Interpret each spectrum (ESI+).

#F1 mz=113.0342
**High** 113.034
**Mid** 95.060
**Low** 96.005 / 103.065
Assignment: Ion formula probably C4H5N2O2+. Retention 23 s.

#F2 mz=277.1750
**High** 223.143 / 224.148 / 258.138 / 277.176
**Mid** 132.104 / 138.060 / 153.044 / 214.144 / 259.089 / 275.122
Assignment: Precursor loses 3 H2O to 223.143. Retention 38 s.

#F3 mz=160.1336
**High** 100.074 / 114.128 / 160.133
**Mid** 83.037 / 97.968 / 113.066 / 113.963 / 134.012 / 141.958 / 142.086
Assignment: The ion is C8H18NO2+. This scan alone may not settle the call. Retention 55 s.

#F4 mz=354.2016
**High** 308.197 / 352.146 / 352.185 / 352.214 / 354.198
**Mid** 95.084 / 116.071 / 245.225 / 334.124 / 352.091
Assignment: Precursor loses CH2O2 to 308.197. By mass alone: 116.071 C5H10NO2+. Retention 132 s.

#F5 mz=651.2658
**High** 303.135 [C16H19N2O4+] / 321.144 [C16H21N2O5+]
**Mid** 140.072 / 243.118 [C19H15+] / 261.125 [C17H15N3+•] / 322.147 / 589.263 / 607.278 [C32H39N4O8+ (CO2 lost)] / 649.302 / 651.262 [C33H39N4O10+ (precursor)]
Assignment: Ion formula probably C33H39N4O10+. Retention 177 s.

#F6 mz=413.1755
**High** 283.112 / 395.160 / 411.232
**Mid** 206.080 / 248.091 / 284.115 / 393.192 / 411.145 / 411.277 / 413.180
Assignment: Ion formula probably C19H29N2O6S+. This scan alone may not settle the call. Retention 190 s.

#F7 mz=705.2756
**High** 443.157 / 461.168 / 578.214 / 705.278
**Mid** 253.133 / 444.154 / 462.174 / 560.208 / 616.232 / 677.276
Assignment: Unassigned. Retention 193 s.

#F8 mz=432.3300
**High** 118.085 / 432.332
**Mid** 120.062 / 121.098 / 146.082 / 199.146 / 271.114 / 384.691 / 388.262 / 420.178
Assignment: By mass alone: 146.082 C6H12NO3+, 121.098 C4H13N2O2+. Retention 255 s.

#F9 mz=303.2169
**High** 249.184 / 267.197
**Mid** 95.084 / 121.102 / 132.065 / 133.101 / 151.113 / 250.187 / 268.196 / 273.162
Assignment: C16H31O5+; most likely C16H30O5 as [M+H]+. No structure assigned. Retention 292 s.

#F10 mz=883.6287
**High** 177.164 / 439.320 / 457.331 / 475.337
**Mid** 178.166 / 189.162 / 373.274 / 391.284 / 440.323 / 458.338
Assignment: Unknown. Retention 313 s.

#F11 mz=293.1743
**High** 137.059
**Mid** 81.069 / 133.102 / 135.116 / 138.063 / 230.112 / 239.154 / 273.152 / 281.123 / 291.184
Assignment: Ion formula probably C17H25O4+. Some main peaks are unassigned, so the spectrum may be mixed. Retention 319 s.

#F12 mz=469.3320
**High** 133.102 [C10H13+] / 147.117 [C11H15+] / 159.117 [C12H15+] / 173.133 [C13H17+] / 185.133 [C14H17+] / 191.148 / 437.304 [C29H41O3+ (CH4O lost)] / 451.320 [C30H43O3+ (H2O lost)] / 455.314 [C29H43O4+ (CH2 lost)] / 469.327 [C30H45O4+ (precursor)]
Assignment: Ion formula probably C30H45O4+. Retention 327 s.

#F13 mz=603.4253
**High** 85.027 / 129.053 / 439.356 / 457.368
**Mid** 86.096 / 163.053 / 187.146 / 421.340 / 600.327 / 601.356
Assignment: Precursor loses C6H10O4 to 457.368. By mass alone: 86.096 C5H12N+. Retention 359 s.

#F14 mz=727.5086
**High** 337.235 [C18H34NaO4+]
**Mid** 335.182 [C17H28NaO5+] / 335.219 [C18H32NaO4+] / 338.238 / 339.248
**Low** 336.169 / 391.274 / 414.267 / 447.239 / 725.422
Assignment: Ion formula probably C42H72NaO8+. Retention 377 s.

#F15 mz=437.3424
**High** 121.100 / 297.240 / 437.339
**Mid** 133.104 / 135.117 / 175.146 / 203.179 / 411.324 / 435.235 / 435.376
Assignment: By mass alone: 135.117 C10H15+. Retention 392 s.

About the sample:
Organism or sample type: Mus musculus
Instrument: maXis
Sample: antibiotics: none; material: feces; method: reverse phase C18, ESI positive, maXis Impact HD; health: no IgA; extract: ethanol-water (9:1); time: 4 months; strain: FVB; treatment: normal chow diet
Project: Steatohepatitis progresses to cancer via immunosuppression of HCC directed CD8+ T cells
